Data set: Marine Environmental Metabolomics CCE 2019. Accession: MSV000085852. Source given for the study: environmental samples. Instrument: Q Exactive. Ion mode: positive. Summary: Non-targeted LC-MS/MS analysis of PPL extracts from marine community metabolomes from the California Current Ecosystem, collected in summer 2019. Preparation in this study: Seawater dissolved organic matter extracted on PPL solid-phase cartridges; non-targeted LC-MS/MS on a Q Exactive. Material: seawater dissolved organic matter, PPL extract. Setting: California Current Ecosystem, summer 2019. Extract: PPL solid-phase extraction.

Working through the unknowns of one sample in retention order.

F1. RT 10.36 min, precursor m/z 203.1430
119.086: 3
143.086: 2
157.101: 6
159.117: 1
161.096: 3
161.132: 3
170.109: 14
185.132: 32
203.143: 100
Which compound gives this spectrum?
C14H19O+; most likely C14H18O as [M+H]+. No structure assigned. Confidence 0.72.
Assigned peaks: m/z 119.086 C9H11+ | m/z 143.086 C11H11+ | m/z 157.101 C12H13+ | m/z 159.117 C12H15+ | m/z 161.096 C11H13O+ | m/z 161.132 C12H17+ | m/z 170.109 C13H14+• | m/z 185.132 C14H17+ | m/z 203.143 C14H19O+ (precursor)

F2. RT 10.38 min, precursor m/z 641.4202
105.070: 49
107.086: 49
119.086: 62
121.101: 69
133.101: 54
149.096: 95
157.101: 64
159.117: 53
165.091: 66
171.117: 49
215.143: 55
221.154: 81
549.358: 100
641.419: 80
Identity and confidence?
Composition C42H57O5+; not identified further. Likely class: Prenol lipids. Confidence 0.95.
Candidates for C42H58O6 [M+H-H2O]+, with the chance of each: Fucoxanthin, CC(=O)OC1CC(C)(C)C(=C=CC(C)=CC=CC(C)=CC=CC=C(C)C=CC=C(C)C(=O)CC23OC2(C)CC(O)CC3(C)C)C(C)(O)C1, p=23% | not listed, p=77%
Assigned peaks: m/z 105.070 C8H9+ | m/z 107.086 C8H11+ | m/z 119.086 C9H11+ | m/z 121.101 C9H13+ | m/z 133.101 C10H13+ | m/z 149.096 C10H13O+ | m/z 157.101 C12H13+ | m/z 159.117 C12H15+ | m/z 165.091 C10H13O2+ | m/z 171.117 C13H15+ | m/z 215.143 C15H19O+ | m/z 221.154 C14H21O2+ | m/z 549.358 C35H49O5+ | m/z 641.419 C42H57O5+ (precursor)

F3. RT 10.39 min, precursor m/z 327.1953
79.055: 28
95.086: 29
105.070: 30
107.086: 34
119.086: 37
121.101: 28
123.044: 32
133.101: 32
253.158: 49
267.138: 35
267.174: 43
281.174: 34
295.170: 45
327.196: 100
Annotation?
Composition C21H27O3+; not identified further. Confidence 1.00.
Assigned peaks: m/z 79.055 C6H7+ | m/z 95.086 C7H11+ | m/z 105.070 C8H9+ | m/z 107.086 C8H11+ | m/z 119.086 C9H11+ | m/z 121.101 C9H13+ | m/z 123.044 C7H7O2+ | m/z 133.101 C10H13+ | m/z 267.138 C18H19O2+ | m/z 267.174 C19H23O+ | m/z 295.170 C20H23O2+ | m/z 327.196 C21H27O3+ (precursor)

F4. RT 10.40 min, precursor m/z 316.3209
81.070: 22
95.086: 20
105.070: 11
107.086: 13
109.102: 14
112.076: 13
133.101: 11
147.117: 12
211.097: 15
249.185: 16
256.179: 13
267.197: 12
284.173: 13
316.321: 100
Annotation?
Tentative composition C19H42NO2+. This spectrum alone may not be enough to confirm it.

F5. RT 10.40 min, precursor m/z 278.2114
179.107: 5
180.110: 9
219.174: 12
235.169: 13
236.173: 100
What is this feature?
Tentative composition C17H28NO2+. A better scan would help confirm this.

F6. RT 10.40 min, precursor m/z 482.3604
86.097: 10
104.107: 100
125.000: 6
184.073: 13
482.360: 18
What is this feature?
Probably LPC O-16:0, C24H52NO6P, as [M+H]+. Confidence 0.84.
Assigned peaks: m/z 86.097 C5H12N+ | m/z 104.107 C5H14NO+ | m/z 125.000 C2H6O4P+ | m/z 184.073 C5H15NO4P+ | m/z 482.360 C24H53NO6P+ (precursor)

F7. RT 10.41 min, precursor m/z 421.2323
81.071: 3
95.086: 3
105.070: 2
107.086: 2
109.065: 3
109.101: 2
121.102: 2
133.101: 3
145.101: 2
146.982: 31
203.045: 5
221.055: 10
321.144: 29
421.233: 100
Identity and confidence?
[M+Na]+ of C18H39O7P, probably Tri(butoxyethyl)phosphate, CCCCOCCOP(=O)(OCCOCCCC)OCCOCCCC. Likely class: Organic phosphoric acids and derivatives. Confidence 0.77.
Candidates for C18H39O7P [M+Na]+, with the chance of each: Tri(butoxyethyl)phosphate, CCCCOCCOP(=O)(OCCOCCCC)OCCOCCCC, p=77% | tris[2-(2-methylpropoxy)ethyl] phosphate, CC(C)COCCOP(=O)(OCCOCC(C)C)OCCOCC(C)C, p=7% | not listed, p=16%
Assigned peaks: m/z 81.071 C6H9+ | m/z 95.086 C7H11+ | m/z 105.070 C8H9+ | m/z 107.086 C8H11+ | m/z 109.065 C7H9O+ | m/z 109.101 C8H13+ | m/z 121.102 C9H13+ | m/z 133.101 C10H13+ | m/z 145.101 C11H13+ | m/z 146.982 C2H5NaO4P+ | m/z 203.045 C6H13NaO4P+ | m/z 221.055 C6H15NaO5P+ | m/z 321.144 C12H27NaO6P+ | m/z 421.233 C18H39NaO7P+ (precursor)

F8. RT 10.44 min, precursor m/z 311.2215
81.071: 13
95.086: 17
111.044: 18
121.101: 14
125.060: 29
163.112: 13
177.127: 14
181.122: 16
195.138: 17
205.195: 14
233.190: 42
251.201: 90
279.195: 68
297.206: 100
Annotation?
C18H31O4+; most likely C18H30O4 as [M+H]+. No structure assigned. Confidence 0.81.
Assigned peaks: m/z 81.071 C6H9+ | m/z 95.086 C7H11+ | m/z 111.044 C6H7O2+ | m/z 121.101 C9H13+ | m/z 125.060 C7H9O2+ | m/z 163.112 C11H15O+ | m/z 177.127 C12H17O+ | m/z 181.122 C11H17O2+ | m/z 195.138 C12H19O2+ | m/z 205.195 C15H25+ | m/z 233.190 C16H25O+ | m/z 251.201 C16H27O2+ | m/z 279.195 C17H27O3+ | m/z 297.206 C17H29O4+

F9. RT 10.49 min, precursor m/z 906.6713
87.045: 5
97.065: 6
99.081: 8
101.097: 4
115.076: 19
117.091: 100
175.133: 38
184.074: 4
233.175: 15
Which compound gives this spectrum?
[M+NH4]+ of C45H92O16, probably CC(O)COC(C)COC(C)COC(C)COC(C)COC(C)COC(C)COC(C)COC(C)COC(C)COC(C)COC(C)COC(C)COC(C)COC(C)CO. Likely class: Organooxygen compounds. Confidence 0.77.
Candidates for C45H92O16 [M+NH4]+, with the chance of each: CC(O)COC(C)COC(C)COC(C)COC(C)COC(C)COC(C)COC(C)COC(C)COC(C)COC(C)COC(C)COC(C)COC(C)COC(C)CO, p=77% | not listed, p=23%
Assigned peaks: m/z 87.045 C4H7O2+ | m/z 97.065 C6H9O+ | m/z 99.081 C6H11O+ | m/z 101.097 C6H13O+ | m/z 115.076 C6H11O2+ | m/z 117.091 C6H13O2+ | m/z 175.133 C9H19O3+ | m/z 233.175 C12H25O4+

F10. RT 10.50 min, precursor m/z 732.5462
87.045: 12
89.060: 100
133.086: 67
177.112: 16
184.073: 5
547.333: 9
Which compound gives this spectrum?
Tentatively CCCCCCCCCCCCOCCOCCOCCOCCOCCOCCOCCOCCOCCOCCOCCOCCO or a related isomer (C36H74O13, [M+NH4]+). Likely class: Organooxygen compounds. Confidence 0.53.
Candidates for C36H74O13 [M+NH4]+, with the chance of each: CCCCCCCCCCCCOCCOCCOCCOCCOCCOCCOCCOCCOCCOCCOCCOCCO, p=53% | not listed, p=47%
Assigned peaks: m/z 87.045 C4H7O2+ | m/z 89.060 C4H9O2+ | m/z 133.086 C6H13O3+ | m/z 177.112 C8H17O4+ | m/z 547.333 C24H51O13+

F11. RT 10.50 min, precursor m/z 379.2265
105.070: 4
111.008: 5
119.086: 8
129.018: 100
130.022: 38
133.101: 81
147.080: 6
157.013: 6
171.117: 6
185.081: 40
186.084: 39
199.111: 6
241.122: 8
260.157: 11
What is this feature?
Tentative composition C25H31O3+. Much of the strong signal is not assigned to this ion.

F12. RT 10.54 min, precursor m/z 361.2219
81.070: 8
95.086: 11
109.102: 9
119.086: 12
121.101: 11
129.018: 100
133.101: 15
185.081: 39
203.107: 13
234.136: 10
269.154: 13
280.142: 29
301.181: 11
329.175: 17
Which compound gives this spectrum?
Tentatively Tributyl citrate, CCCCOC(=O)CC(O)(CC(=O)OCCCC)C(=O)OCCCC or a related isomer (C18H32O7, [M+H]+). A better scan would help confirm this. Confidence 0.63.
Assigned peaks: m/z 81.070 C6H9+ | m/z 95.086 C7H11+ | m/z 109.102 C8H13+ | m/z 119.086 C9H11+ | m/z 121.101 C9H13+ | m/z 129.018 C5H5O4+ | m/z 133.101 C10H13+ | m/z 185.081 C9H13O4+

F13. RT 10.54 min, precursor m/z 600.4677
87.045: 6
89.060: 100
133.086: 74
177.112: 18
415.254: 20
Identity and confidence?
Likely Polidocanol, CCCCCCCCCCCCOCCOCCOCCOCCOCCOCCOCCOCCOCCO or a close isomer (C30H62O10, [M+NH4]+). Likely class: Organooxygen compounds. Confidence 0.86.
Candidates for C30H62O10 [M+NH4]+, with the chance of each: Polidocanol, CCCCCCCCCCCCOCCOCCOCCOCCOCCOCCOCCOCCOCCO, p=86% | not listed, p=14%
Assigned peaks: m/z 87.045 C4H7O2+ | m/z 89.060 C4H9O2+ | m/z 133.086 C6H13O3+ | m/z 177.112 C8H17O4+

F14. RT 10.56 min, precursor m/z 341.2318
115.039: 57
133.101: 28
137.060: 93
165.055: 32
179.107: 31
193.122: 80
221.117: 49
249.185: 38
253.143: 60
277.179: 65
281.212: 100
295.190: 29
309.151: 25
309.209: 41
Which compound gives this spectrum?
C19H33O5+; most likely C19H32O5 as [M+H]+. No structure assigned. Confidence 0.79.
Assigned peaks: m/z 115.039 C5H7O3+ | m/z 133.101 C10H13+ | m/z 137.060 C8H9O2+ | m/z 165.055 C9H9O3+ | m/z 179.107 C11H15O2+ | m/z 193.122 C12H17O2+ | m/z 249.185 C16H25O2+ | m/z 281.212 C17H29O3+

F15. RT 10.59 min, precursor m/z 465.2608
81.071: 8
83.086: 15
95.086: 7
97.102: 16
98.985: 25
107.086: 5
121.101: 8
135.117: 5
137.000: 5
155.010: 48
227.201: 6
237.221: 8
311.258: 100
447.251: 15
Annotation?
Tentative composition C22H42O8P+. Confidence 0.81.
Assigned peaks: m/z 81.071 C6H9+ | m/z 83.086 C6H11+ | m/z 95.086 C7H11+ | m/z 97.102 C7H13+ | m/z 98.985 H4O4P+ | m/z 107.086 C8H11+ | m/z 121.101 C9H13+ | m/z 135.117 C10H15+ | m/z 137.000 C3H6O4P+ | m/z 155.010 C3H8O5P+ | m/z 227.201 C14H27O2+ | m/z 237.221 C16H29O+ | m/z 447.251 C22H40O7P+

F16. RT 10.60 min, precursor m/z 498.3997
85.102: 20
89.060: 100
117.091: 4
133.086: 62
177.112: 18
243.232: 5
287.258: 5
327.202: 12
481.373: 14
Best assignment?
Tentatively CCCCCCCCCCCOCCOCCOCCOCCOCCOCCOCCO or a related isomer (C25H52O8, [M+NH4]+). Likely class: Organooxygen compounds. Confidence 0.55.
Candidates for C25H52O8 [M+NH4]+, with the chance of each: CCCCCCCCCCCOCCOCCOCCOCCOCCOCCOCCO, p=55% | not listed, p=45%
Assigned peaks: m/z 85.102 C6H13+ | m/z 89.060 C4H9O2+ | m/z 117.091 C6H13O2+ | m/z 133.086 C6H13O3+ | m/z 177.112 C8H17O4+ | m/z 243.232 C15H31O2+ | m/z 327.202 C14H31O8+

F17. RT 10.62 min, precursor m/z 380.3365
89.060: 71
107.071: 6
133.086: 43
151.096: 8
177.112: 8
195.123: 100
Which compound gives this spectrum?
Tentatively 3,6,9,12-Tetraoxatetracosan-1-ol, CCCCCCCCCCCCOCCOCCOCCOCCO or a related isomer (C20H42O5, [M+NH4]+). Likely class: Organooxygen compounds. Confidence 0.69.
Candidates for C20H42O5 [M+NH4]+, with the chance of each: 3,6,9,12-Tetraoxatetracosan-1-ol, CCCCCCCCCCCCOCCOCCOCCOCCO, p=69% | 2-[2-[2-(2-dodecan-2-yloxyethoxy)ethoxy]ethoxy]ethanol, CCCCCCCCCCC(C)OCCOCCOCCOCCO, p=9% | 2-[2-[2-(2-dodecan-3-yloxyethoxy)ethoxy]ethoxy]ethanol, CCCCCCCCCC(CC)OCCOCCOCCOCCO, p=6% | not listed, p=16%
Assigned peaks: m/z 107.071 C4H11O3+ | m/z 151.096 C6H15O4+ | m/z 195.123 C8H19O5+

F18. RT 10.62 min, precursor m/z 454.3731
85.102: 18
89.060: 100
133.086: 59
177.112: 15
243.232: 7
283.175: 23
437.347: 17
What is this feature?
Tentatively CCCCCCCCCCCOCCOCCOCCOCCOCCOCCO or a related isomer (C23H48O7, [M+NH4]+). Likely class: Organooxygen compounds. Confidence 0.66.
Candidates for C23H48O7 [M+NH4]+, with the chance of each: CCCCCCCCCCCOCCOCCOCCOCCOCCOCCO, p=66% | not listed, p=34%
Assigned peaks: m/z 85.102 C6H13+ | m/z 89.060 C4H9O2+ | m/z 133.086 C6H13O3+ | m/z 177.112 C8H17O4+ | m/z 243.232 C15H31O2+ | m/z 283.175 C12H27O7+

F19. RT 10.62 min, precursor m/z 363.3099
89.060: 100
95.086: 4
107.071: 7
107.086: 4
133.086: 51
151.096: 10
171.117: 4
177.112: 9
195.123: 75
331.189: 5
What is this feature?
Tentatively 3,6,9,12-Tetraoxatetracosan-1-ol, CCCCCCCCCCCCOCCOCCOCCOCCO or a related isomer (C20H42O5, [M+H]+). Likely class: Organooxygen compounds. Confidence 0.56.
Candidates for C20H42O5 [M+H]+, with the chance of each: 3,6,9,12-Tetraoxatetracosan-1-ol, CCCCCCCCCCCCOCCOCCOCCOCCO, p=29% | 2-[2-[2-[2-(3-methylundecoxy)ethoxy]ethoxy]ethoxy]ethanol, CCCCCCCCC(C)CCOCCOCCOCCOCCO, p=3% | not listed, p=68%
Assigned peaks: m/z 95.086 C7H11+ | m/z 107.071 C4H11O3+ | m/z 107.086 C8H11+ | m/z 151.096 C6H15O4+ | m/z 195.123 C8H19O5+

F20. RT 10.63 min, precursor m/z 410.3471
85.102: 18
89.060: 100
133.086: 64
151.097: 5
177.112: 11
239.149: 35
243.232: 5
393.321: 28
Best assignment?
Tentatively 2-[2-[2-[2-(2-undecoxyethoxy)ethoxy]ethoxy]ethoxy]ethanol, CCCCCCCCCCCOCCOCCOCCOCCOCCO or a related isomer (C21H44O6, [M+NH4]+). Likely class: Organooxygen compounds. Confidence 0.66.
Candidates for C21H44O6 [M+NH4]+, with the chance of each: 2-[2-[2-[2-(2-undecoxyethoxy)ethoxy]ethoxy]ethoxy]ethanol, CCCCCCCCCCCOCCOCCOCCOCCOCCO, p=66% | CC(C)CCCCCCCCOCCOCCOCCOCCOCCO, p=5% | not listed, p=29%
Assigned peaks: m/z 85.102 C6H13+ | m/z 151.097 C6H15O4+ | m/z 239.149 C10H23O6+ | m/z 393.321 C21H45O6+

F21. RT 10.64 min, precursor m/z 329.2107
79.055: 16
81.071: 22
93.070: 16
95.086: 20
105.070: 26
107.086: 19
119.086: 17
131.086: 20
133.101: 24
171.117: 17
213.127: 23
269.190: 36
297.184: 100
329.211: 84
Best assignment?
Composition C21H29O3+; not identified further. Confidence 1.00.
Assigned peaks: m/z 79.055 C6H7+ | m/z 81.071 C6H9+ | m/z 93.070 C7H9+ | m/z 95.086 C7H11+ | m/z 105.070 C8H9+ | m/z 107.086 C8H11+ | m/z 119.086 C9H11+ | m/z 131.086 C10H11+ | m/z 133.101 C10H13+ | m/z 171.117 C13H15+ | m/z 213.127 C15H17O+ | m/z 269.190 C19H25O+ | m/z 329.211 C21H29O3+ (precursor)

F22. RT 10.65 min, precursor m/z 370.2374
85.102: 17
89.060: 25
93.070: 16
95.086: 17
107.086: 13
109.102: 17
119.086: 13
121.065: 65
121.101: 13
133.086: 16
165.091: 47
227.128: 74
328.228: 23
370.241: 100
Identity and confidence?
Losses from the precursor: C2H2O to 328.228. By mass alone: 133.086 C6H13O3+, 121.101 C9H13+, 121.065 C8H9O+, 119.086 C9H11+, 109.102 C8H13+, 107.086 C8H11+, 95.086 C7H11+, 93.070 C7H9+, 89.060 C4H9O2+, 85.102 C6H13+.

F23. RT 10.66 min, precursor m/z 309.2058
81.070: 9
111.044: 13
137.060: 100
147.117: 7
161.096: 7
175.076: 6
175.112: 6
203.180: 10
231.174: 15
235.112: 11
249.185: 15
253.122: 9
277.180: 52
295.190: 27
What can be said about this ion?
C18H29O4+; most likely C18H28O4 as [M+H]+. No structure assigned. Confidence 0.80.
Assigned peaks: m/z 81.070 C6H9+ | m/z 111.044 C6H7O2+ | m/z 137.060 C8H9O2+ | m/z 147.117 C11H15+ | m/z 161.096 C11H13O+ | m/z 175.112 C12H15O+ | m/z 203.180 C15H23+ | m/z 231.174 C16H23O+ | m/z 249.185 C16H25O2+ | m/z 277.180 C17H25O3+ | m/z 295.190 C17H27O4+

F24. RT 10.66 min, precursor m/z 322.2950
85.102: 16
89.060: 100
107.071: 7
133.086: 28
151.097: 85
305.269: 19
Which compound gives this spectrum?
Tentatively 2-[2-(2-undecoxyethoxy)ethoxy]ethanol, CCCCCCCCCCCOCCOCCOCCO or a related isomer (C17H36O4, [M+NH4]+). Likely class: Organooxygen compounds. Confidence 0.69.
Candidates for C17H36O4 [M+NH4]+, with the chance of each: 2-[2-(2-undecoxyethoxy)ethoxy]ethanol, CCCCCCCCCCCOCCOCCOCCO, p=69% | 2-[2-[2-(9-methyldecoxy)ethoxy]ethoxy]ethanol, CC(C)CCCCCCCCOCCOCCOCCO, p=7% | not listed, p=24%
Assigned peaks: m/z 85.102 C6H13+ | m/z 107.071 C4H11O3+ | m/z 151.097 C6H15O4+ | m/z 305.269 C17H37O4+

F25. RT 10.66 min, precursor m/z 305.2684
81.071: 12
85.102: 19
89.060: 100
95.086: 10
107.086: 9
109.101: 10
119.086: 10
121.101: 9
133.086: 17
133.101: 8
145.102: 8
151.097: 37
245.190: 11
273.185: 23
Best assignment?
Tentatively 2-[2-(2-undecoxyethoxy)ethoxy]ethanol, CCCCCCCCCCCOCCOCCOCCO or a related isomer (C17H36O4, [M+H]+). Likely class: Organooxygen compounds. Confidence 0.50.
Candidates for C17H36O4 [M+H]+, with the chance of each: 2-[2-(2-undecoxyethoxy)ethoxy]ethanol, CCCCCCCCCCCOCCOCCOCCO, p=23% | not listed, p=77%
Assigned peaks: m/z 81.071 C6H9+ | m/z 85.102 C6H13+ | m/z 95.086 C7H11+ | m/z 107.086 C8H11+ | m/z 109.101 C8H13+ | m/z 119.086 C9H11+ | m/z 121.101 C9H13+ | m/z 133.101 C10H13+ | m/z 151.097 C6H15O4+

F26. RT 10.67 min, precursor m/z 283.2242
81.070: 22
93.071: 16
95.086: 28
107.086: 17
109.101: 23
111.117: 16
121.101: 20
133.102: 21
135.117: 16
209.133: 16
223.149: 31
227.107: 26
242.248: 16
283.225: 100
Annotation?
Tentative composition C17H31O3+. Confidence 0.64.
Assigned peaks: m/z 81.070 C6H9+ | m/z 93.071 C7H9+ | m/z 95.086 C7H11+ | m/z 107.086 C8H11+ | m/z 109.101 C8H13+ | m/z 111.117 C8H15+ | m/z 121.101 C9H13+ | m/z 133.102 C10H13+ | m/z 135.117 C10H15+ | m/z 283.225 C17H31O3+ (precursor)

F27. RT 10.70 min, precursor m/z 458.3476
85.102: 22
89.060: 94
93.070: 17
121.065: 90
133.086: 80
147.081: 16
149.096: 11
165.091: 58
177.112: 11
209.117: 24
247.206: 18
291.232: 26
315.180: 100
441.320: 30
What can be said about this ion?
Tentatively CCCCCCCCCc1ccc(OCCOCCOCCOCCOCCO)cc1 or a related isomer (C25H44O6, [M+NH4]+). Likely class: Benzene and substituted derivatives. Confidence 0.51.
Candidates for C25H44O6 [M+NH4]+, with the chance of each: CCCCCCC(C)(C)c1ccc(OCCOCCOCCOCCOCCO)cc1, p=28% | CCCCCCCCCc1ccc(OCCOCCOCCOCCOCCO)cc1, p=14% | not listed, p=58%
Assigned peaks: m/z 85.102 C6H13+ | m/z 93.070 C7H9+ | m/z 121.065 C8H9O+ | m/z 147.081 C10H11O+ | m/z 149.096 C10H13O+ | m/z 165.091 C10H13O2+ | m/z 209.117 C12H17O3+ | m/z 247.206 C17H27O+ | m/z 315.180 C16H27O6+

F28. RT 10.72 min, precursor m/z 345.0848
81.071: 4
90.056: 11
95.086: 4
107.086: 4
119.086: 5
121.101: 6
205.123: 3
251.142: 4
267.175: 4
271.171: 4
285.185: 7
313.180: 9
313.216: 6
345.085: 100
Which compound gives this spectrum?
By mass alone: 121.101 C9H13+, 119.086 C9H11+, 107.086 C8H11+, 95.086 C7H11+, 90.056 C3H8NO2+, 81.071 C6H9+.

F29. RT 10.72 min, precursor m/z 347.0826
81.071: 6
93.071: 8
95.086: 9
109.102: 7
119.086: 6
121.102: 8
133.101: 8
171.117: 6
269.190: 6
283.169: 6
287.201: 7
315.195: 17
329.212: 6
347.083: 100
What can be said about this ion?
By mass alone: 133.101 C10H13+, 121.102 C9H13+, 119.086 C9H11+, 109.102 C8H13+, 95.086 C7H11+, 93.071 C7H9+, 81.071 C6H9+.
